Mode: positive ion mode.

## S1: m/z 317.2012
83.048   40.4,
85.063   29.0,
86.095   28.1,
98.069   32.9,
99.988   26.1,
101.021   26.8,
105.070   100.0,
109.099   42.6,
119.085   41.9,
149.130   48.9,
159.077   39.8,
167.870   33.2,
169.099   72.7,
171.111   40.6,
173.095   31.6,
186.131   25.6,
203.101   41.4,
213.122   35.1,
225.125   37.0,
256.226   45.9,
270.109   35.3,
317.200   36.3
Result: Low-mass fragments fit 119.085 C9H11+, 105.070 C8H9+.

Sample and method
Organism: Homo sapiens
MS platform: 6545 Q-TOF LC/MS
Study: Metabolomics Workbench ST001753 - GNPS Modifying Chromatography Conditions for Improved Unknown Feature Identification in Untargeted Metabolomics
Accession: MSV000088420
